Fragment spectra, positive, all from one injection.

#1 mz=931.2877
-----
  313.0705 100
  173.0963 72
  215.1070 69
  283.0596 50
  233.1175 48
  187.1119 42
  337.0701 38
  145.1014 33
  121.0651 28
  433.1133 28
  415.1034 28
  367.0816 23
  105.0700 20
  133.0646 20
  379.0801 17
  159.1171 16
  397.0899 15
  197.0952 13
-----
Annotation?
Best ion formula, uncertain: C42H52NaO22+. This ion alone may not settle the call. Confidence 0.67. tR 3.1 min.
Peak formulas, by exact mass: 105.0700 C8H9+; 121.0651 C8H9O+; 133.0646 C9H9O+; 145.1014 C11H13+; 159.1171 C12H15+; 173.0963 C12H13O+; 187.1119 C13H15O+; 215.1070 C14H15O2+; 233.1175 C14H17O3+; 283.0596 C16H11O5+; 313.0705 C17H13O6+; 337.0701 C19H13O6+; 367.0816 C20H15O7+; 397.0899 C19H18NaO8+; 415.1034 C21H19O9+; 433.1133 C21H21O10+

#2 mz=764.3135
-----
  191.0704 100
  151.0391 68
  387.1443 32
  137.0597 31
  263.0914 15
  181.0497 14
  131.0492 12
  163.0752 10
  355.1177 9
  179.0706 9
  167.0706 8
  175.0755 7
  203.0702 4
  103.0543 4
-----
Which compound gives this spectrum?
Tentatively COc1cc(C2OC(c3cc(OC)c(OC(CO)C(O)c4ccc(OC5OC(CO)C(O)C(O)C5O)c(OC)c4)c(OC)c3)C3COCC23)ccc1O or a related isomer (C37H46O16, [M+NH4]+). Confidence 0.52. tR 3.1 min.
Peak formulas, by exact mass: 103.0543 C8H7+; 131.0492 C9H7O+; 137.0597 C8H9O2+; 151.0391 C8H7O3+; 163.0752 C10H11O2+; 167.0706 C9H11O3+; 175.0755 C11H11O2+; 179.0706 C10H11O3+; 181.0497 C9H9O4+; 191.0704 C11H11O3+; 203.0702 C12H11O3+; 263.0914 C14H15O5+; 355.1177 C20H19O6+; 387.1443 C21H23O7+

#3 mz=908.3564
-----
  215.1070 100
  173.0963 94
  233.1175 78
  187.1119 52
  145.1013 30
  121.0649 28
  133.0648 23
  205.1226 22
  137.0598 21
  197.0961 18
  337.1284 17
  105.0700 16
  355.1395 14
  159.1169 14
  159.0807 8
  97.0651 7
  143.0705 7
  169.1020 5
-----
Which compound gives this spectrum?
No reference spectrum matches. No formula scored well. Fragments with one fitting formula: 169.1020 C13H13+, 159.1169 C12H15+, 145.1013 C11H13+, 143.0705 C7H11O3+, 121.0649 C8H9O+, 105.0700 C8H9+, 97.0651 C6H9O+. tR 3.1 min.

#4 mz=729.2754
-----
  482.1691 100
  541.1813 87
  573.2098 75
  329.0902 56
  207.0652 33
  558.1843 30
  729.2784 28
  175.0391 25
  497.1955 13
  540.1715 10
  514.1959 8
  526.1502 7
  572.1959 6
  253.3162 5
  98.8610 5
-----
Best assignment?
Ion C36H42N4NaO11+, likely [M+Na]+ of C36H42N4O11; structure open. This ion alone may not settle the call. Confidence 0.71. tR 3.2 min.
Peak formulas, by exact mass: 175.0391 C10H7O3+; 329.0902 C18H14N2NaO3+; 482.1691 C26H25N3NaO5+; 526.1502 C30H24NO8+; 540.1715 C25H29N2NaO10+•; 558.1843 C28H29N3NaO8+; 729.2784 C36H42N4NaO11+ (precursor)

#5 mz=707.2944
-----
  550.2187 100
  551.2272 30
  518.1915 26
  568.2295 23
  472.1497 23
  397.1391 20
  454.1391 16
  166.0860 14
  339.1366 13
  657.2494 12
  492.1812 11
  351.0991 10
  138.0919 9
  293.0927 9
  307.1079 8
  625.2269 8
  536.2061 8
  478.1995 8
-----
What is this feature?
Ion C36H43N4O11+, likely [M+H]+ of C36H42N4O11; structure open. Confidence 0.76. tR 3.2 min.
Peak formulas, by exact mass: 138.0919 C8H12NO+; 166.0860 C9H12NO2+; 293.0927 C17H13N2O3+; 307.1079 C18H15N2O3+; 339.1366 C22H17N3O+•; 351.0991 C19H15N2O5+; 397.1391 C21H21N2O6+; 454.1391 C26H20N3O5+; 472.1497 C26H22N3O6+; 518.1915 C28H28N3O7+; 536.2061 C33H30NO6+; 550.2187 C29H32N3O8+; 551.2272 C31H35O9+; 568.2295 C29H34N3O9+

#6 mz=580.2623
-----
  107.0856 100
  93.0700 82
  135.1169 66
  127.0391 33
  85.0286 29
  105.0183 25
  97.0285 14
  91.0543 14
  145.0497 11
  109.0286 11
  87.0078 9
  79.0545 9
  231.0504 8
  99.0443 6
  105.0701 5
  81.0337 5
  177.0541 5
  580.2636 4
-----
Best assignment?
Ion C25H42NO14+, likely [M+NH4]+ of C25H38O14; structure open. Confidence 0.84. tR 3.2 min.
Peak formulas, by exact mass: 79.0545 C6H7+; 81.0337 C5H5O+; 85.0286 C4H5O2+; 87.0078 C3H3O3+; 91.0543 C7H7+; 93.0700 C7H9+; 97.0285 C5H5O2+; 99.0443 C5H7O2+; 105.0183 C3H5O4+; 105.0701 C8H9+; 107.0856 C8H11+; 109.0286 C6H5O2+; 127.0391 C6H7O3+; 135.1169 C10H15+; 145.0497 C6H9O4+; 177.0541 C10H9O3+; 231.0504 C9H11O7+; 580.2636 C25H42NO14+ (precursor)

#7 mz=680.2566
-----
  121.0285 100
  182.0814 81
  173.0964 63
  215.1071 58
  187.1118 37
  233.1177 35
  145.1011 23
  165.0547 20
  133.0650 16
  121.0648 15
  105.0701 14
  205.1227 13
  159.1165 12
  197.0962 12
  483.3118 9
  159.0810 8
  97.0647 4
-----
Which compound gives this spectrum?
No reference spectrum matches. Ranked ion formulas (unconfirmed): C32H42NO15+ (score 0.74, explains 97%). Top candidate: [M+NH4]+ of C32H38O15. If C32H42NO15+: fragments: 233.1177 C14H17O3+, 215.1071 C14H15O2+, 205.1227 C13H17O2+, 197.0962 C14H13O+, 187.1118 C13H15O+, 182.0814 C9H12NO3+, 173.0964 C12H13O+, 165.0547 C9H9O3+, 159.1165 C12H15+, 159.0810 C11H11O+, 145.1011 C11H13+, 133.0650 C9H9O+, 121.0648 C8H9O+, 121.0285 C7H5O2+, 105.0701 C8H9+, 97.0647 C6H9O+. tR 3.2 min.

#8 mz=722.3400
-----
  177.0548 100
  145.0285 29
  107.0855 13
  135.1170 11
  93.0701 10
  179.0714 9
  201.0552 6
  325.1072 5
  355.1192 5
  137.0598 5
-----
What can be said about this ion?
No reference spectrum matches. No formula scored well. Fragments with one fitting formula: 135.1170 C10H15+, 107.0855 C8H11+, 93.0701 C7H9+. tR 3.2 min.

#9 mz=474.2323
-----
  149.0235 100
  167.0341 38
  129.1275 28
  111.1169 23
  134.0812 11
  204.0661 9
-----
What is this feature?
Ion C22H36NO10+, likely [M+NH4]+ of C22H32O10; structure open. Confidence 0.79. tR 3.3 min.
Peak formulas, by exact mass: 111.1169 C8H15+; 129.1275 C8H17O+; 149.0235 C8H5O3+; 167.0341 C8H7O4+; 204.0661 C11H10NO3+

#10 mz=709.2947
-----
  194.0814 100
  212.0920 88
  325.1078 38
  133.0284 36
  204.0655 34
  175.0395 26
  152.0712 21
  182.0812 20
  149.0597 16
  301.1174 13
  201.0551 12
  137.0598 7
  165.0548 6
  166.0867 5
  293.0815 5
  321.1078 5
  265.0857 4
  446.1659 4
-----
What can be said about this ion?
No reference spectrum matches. No formula scored well. Fragments with one fitting formula: 166.0867 C9H12NO2+, 152.0712 C8H10NO2+. tR 3.3 min.

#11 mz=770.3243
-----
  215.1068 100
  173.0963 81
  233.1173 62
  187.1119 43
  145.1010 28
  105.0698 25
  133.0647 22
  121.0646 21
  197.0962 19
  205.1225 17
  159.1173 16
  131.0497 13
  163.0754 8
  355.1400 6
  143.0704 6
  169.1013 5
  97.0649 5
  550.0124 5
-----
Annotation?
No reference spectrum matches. No formula scored well. Fragments with one fitting formula: 159.1173 C12H15+, 145.1010 C11H13+, 143.0704 C7H11O3+, 121.0646 C8H9O+, 105.0698 C8H9+. tR 3.3 min.

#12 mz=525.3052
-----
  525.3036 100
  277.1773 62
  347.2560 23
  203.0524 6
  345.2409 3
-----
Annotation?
Ion C26H46NaO9+, likely [M+Na]+ of C26H46O9; structure open. Confidence 0.80. tR 3.3 min.
Structure candidates for C26H46O9 [M+Na]+, most likely first: C=CC(C)(CC(O)C=C(C)CCC=C(C)CCC(O)C(C)(C)O)OC1OC(CO)C(O)C(O)C1O (in silico) (12%); none of these (88%)
Peak formulas, by exact mass: 203.0524 C6H12NaO6+; 277.1773 C15H26NaO3+; 345.2409 C20H34NaO3+; 347.2560 C20H36NaO3+; 525.3036 C26H46NaO9+ (precursor)

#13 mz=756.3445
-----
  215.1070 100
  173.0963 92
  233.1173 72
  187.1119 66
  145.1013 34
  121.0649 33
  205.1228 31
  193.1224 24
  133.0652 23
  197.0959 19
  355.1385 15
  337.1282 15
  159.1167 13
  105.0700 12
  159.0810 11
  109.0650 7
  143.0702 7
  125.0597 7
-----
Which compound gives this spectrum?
Best ion formula, uncertain: C36H54NO16+. Confidence 0.57. tR 3.3 min.
Peak formulas, by exact mass: 105.0700 C8H9+; 109.0650 C7H9O+; 121.0649 C8H9O+; 125.0597 C7H9O2+; 133.0652 C9H9O+; 143.0702 C7H11O3+; 145.1013 C11H13+; 159.0810 C11H11O+; 159.1167 C12H15+; 173.0963 C12H13O+; 187.1119 C13H15O+; 193.1224 C12H17O2+; 197.0959 C14H13O+; 205.1228 C13H17O2+; 215.1070 C14H15O2+; 233.1173 C14H17O3+; 337.1282 C17H21O7+; 355.1385 C17H23O8+

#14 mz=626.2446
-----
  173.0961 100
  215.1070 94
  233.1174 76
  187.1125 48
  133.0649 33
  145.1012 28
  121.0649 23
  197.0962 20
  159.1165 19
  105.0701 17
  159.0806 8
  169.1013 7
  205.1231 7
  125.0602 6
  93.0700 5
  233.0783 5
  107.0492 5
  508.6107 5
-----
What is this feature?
Best ion formula, uncertain: C29H40NO14+. Confidence 0.69. tR 3.3 min.
Peak formulas, by exact mass: 93.0700 C7H9+; 105.0701 C8H9+; 107.0492 C7H7O+; 121.0649 C8H9O+; 125.0602 C7H9O2+; 133.0649 C9H9O+; 145.1012 C11H13+; 159.0806 C11H11O+; 159.1165 C12H15+; 169.1013 C13H13+; 173.0961 C12H13O+; 187.1125 C13H15O+; 197.0962 C14H13O+; 205.1231 C13H17O2+; 215.1070 C14H15O2+; 233.1174 C14H17O3+

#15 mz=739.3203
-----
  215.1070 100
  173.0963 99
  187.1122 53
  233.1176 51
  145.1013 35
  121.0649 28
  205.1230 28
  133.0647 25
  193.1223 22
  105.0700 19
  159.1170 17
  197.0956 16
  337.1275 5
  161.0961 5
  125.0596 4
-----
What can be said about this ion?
Best ion formula, uncertain: C36H51O16+. This ion alone may not settle the call. Confidence 0.68. tR 3.3 min.
Peak formulas, by exact mass: 105.0700 C8H9+; 121.0649 C8H9O+; 125.0596 C7H9O2+; 133.0647 C9H9O+; 145.1013 C11H13+; 159.1170 C12H15+; 161.0961 C11H13O+; 173.0963 C12H13O+; 187.1122 C13H15O+; 193.1223 C12H17O2+; 197.0956 C14H13O+; 205.1230 C13H17O2+; 215.1070 C14H15O2+; 233.1176 C14H17O3+; 337.1275 C17H21O7+

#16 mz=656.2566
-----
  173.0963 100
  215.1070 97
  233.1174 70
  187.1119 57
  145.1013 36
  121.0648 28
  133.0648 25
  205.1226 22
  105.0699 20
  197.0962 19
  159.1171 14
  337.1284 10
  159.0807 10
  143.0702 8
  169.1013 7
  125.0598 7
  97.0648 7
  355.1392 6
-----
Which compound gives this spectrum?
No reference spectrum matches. Ranked ion formulas (unconfirmed): C30H42NO15+ (score 0.77, explains 100%). Top candidate: [M+NH4]+ of C30H38O15. If C30H42NO15+: assigned ions: 355.1392 C17H23O8+, 337.1284 C17H21O7+, 233.1174 C14H17O3+, 215.1070 C14H15O2+, 205.1226 C13H17O2+, 197.0962 C14H13O+, 187.1119 C13H15O+, 173.0963 C12H13O+, 169.1013 C13H13+, 159.1171 C12H15+, 159.0807 C11H11O+, 145.1013 C11H13+, 143.0702 C7H11O3+, 133.0648 C9H9O+, 125.0598 C7H9O2+, 121.0648 C8H9O+, 105.0699 C8H9+, 97.0648 C6H9O+. tR 3.3 min.

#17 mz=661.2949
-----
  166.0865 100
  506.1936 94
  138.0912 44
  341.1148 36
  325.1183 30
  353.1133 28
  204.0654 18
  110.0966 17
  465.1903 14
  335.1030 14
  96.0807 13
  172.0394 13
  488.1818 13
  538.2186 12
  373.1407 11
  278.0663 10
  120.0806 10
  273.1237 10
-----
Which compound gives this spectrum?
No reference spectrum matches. No formula scored well. Fragments with one fitting formula: 138.0912 C8H12NO+, 120.0806 C8H10N+, 110.0966 C7H12N+, 96.0807 C6H10N+. tR 3.4 min.

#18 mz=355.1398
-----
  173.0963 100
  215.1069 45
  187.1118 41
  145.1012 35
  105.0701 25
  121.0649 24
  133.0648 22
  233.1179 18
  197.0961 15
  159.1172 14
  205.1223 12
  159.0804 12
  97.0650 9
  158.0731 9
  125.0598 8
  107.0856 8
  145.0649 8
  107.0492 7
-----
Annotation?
Ion C17H23O8+, likely [M+H]+ of C17H22O8; structure open. Confidence 0.86. tR 3.4 min.
Peak formulas, by exact mass: 97.0650 C6H9O+; 105.0701 C8H9+; 107.0492 C7H7O+; 107.0856 C8H11+; 121.0649 C8H9O+; 125.0598 C7H9O2+; 133.0648 C9H9O+; 145.0649 C10H9O+; 145.1012 C11H13+; 159.0804 C11H11O+; 159.1172 C12H15+; 173.0963 C12H13O+; 187.1118 C13H15O+; 197.0961 C14H13O+; 205.1223 C13H17O2+; 215.1069 C14H15O2+; 233.1179 C14H17O3+

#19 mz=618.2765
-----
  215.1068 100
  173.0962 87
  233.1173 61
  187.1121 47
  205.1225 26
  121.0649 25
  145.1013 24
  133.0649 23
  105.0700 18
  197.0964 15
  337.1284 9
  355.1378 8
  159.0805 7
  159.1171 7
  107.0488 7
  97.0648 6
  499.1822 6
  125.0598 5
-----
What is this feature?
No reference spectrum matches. Ranked ion formulas (unconfirmed): C28H44NO14+ (score 0.82, explains 98%). Top candidate: [M+NH4]+ of C28H40O14. If C28H44NO14+: assigned ions: 499.1822 C23H31O12+, 355.1378 C17H23O8+, 337.1284 C17H21O7+, 233.1173 C14H17O3+, 215.1068 C14H15O2+, 205.1225 C13H17O2+, 197.0964 C14H13O+, 187.1121 C13H15O+, 173.0962 C12H13O+, 159.1171 C12H15+, 159.0805 C11H11O+, 145.1013 C11H13+, 133.0649 C9H9O+, 125.0598 C7H9O2+, 121.0649 C8H9O+, 107.0488 C7H7O+, 105.0700 C8H9+, 97.0648 C6H9O+. tR 3.4 min.

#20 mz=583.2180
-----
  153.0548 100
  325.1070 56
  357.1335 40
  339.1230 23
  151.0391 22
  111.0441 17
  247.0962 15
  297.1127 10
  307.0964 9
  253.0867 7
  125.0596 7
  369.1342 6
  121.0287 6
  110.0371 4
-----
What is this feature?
Best ion formula, uncertain: C31H35O11+. Confidence 0.81. tR 3.4 min.
Peak formulas, by exact mass: 111.0441 C6H7O2+; 121.0287 C7H5O2+; 125.0596 C7H9O2+; 151.0391 C8H7O3+; 153.0548 C8H9O3+; 247.0962 C14H15O4+; 253.0867 C16H13O3+; 297.1127 C18H17O4+; 307.0964 C19H15O4+; 325.1070 C19H17O5+; 339.1230 C20H19O5+; 357.1335 C20H21O6+; 369.1342 C21H21O6+

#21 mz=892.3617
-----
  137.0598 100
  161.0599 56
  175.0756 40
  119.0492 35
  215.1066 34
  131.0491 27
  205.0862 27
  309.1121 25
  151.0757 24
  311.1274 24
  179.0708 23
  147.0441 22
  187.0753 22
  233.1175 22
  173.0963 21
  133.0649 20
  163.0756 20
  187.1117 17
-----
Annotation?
Best ion formula, uncertain: C43H58NO19+. This scan alone may not settle the call. Confidence 0.79. tR 3.4 min.
Peak formulas, by exact mass: 119.0492 C8H7O+; 131.0491 C9H7O+; 133.0649 C9H9O+; 137.0598 C8H9O2+; 147.0441 C9H7O2+; 151.0757 C9H11O2+; 161.0599 C10H9O2+; 163.0756 C10H11O2+; 173.0963 C12H13O+; 175.0756 C11H11O2+; 179.0708 C10H11O3+; 187.0753 C12H11O2+; 187.1117 C13H15O+; 205.0862 C12H13O3+; 215.1066 C14H15O2+; 233.1175 C14H17O3+; 309.1121 C19H17O4+; 311.1274 C19H19O4+

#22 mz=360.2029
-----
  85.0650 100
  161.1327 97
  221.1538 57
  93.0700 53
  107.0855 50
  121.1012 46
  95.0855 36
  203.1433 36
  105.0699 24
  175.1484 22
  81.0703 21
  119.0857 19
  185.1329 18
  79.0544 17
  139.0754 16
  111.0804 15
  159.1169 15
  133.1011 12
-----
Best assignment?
Ion C17H30NO7+, likely [M+NH4]+ of C17H26O7; structure open. This ion alone may not settle the call. Confidence 0.78. tR 3.4 min.
Peak formulas, by exact mass: 79.0544 C6H7+; 81.0703 C6H9+; 85.0650 C5H9O+; 93.0700 C7H9+; 95.0855 C7H11+; 105.0699 C8H9+; 107.0855 C8H11+; 111.0804 C7H11O+; 119.0857 C9H11+; 121.1012 C9H13+; 133.1011 C10H13+; 139.0754 C8H11O2+; 159.1169 C12H15+; 161.1327 C12H17+; 175.1484 C13H19+; 185.1329 C14H17+; 203.1433 C14H19O+; 221.1538 C14H21O2+

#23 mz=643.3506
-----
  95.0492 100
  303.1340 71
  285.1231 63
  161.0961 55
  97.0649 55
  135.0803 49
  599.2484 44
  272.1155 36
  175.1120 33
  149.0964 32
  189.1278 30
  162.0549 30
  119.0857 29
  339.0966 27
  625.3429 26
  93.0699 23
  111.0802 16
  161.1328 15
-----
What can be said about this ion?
Ion C36H51O10+, likely [M+H]+ of C36H50O10; structure open. Likely class: Steroids and steroid derivatives. Confidence 0.73. tR 3.5 min.
Peak formulas, by exact mass: 93.0699 C7H9+; 95.0492 C6H7O+; 97.0649 C6H9O+; 111.0802 C7H11O+; 119.0857 C9H11+; 135.0803 C9H11O+; 149.0964 C10H13O+; 161.0961 C11H13O+; 161.1328 C12H17+; 175.1120 C12H15O+; 189.1278 C13H17O+

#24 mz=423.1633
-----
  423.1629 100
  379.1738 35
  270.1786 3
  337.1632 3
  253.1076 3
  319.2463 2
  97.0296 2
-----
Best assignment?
Ion C19H28NaO9+, likely [M+Na]+ of C19H28O9; structure open. This scan alone may not settle the call. Confidence 0.87. tR 3.5 min.
Peak formulas, by exact mass: 253.1076 C13H17O5+; 337.1632 C16H26NaO6+; 379.1738 C18H28NaO7+; 423.1629 C19H28NaO9+ (precursor)

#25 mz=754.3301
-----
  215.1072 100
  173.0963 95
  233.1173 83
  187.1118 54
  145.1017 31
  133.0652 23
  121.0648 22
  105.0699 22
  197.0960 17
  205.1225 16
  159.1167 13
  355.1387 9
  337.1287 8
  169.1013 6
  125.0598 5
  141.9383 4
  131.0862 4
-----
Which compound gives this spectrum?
Best ion formula, uncertain: C36H52NO16+. Confidence 0.54. tR 3.5 min.
Peak formulas, by exact mass: 105.0699 C8H9+; 121.0648 C8H9O+; 125.0598 C7H9O2+; 131.0862 C10H11+; 133.0652 C9H9O+; 145.1017 C11H13+; 159.1167 C12H15+; 169.1013 C13H13+; 173.0963 C12H13O+; 187.1118 C13H15O+; 197.0960 C14H13O+; 205.1225 C13H17O2+; 215.1072 C14H15O2+; 233.1173 C14H17O3+; 337.1287 C17H21O7+; 355.1387 C17H23O8+

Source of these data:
Source: Cucumis melo
Mass spectrometer: Q Exactive
Treatment: Pseudomonas 1606 and 3610 together
Material: stem 2
Dataset: bacterized plants
Repository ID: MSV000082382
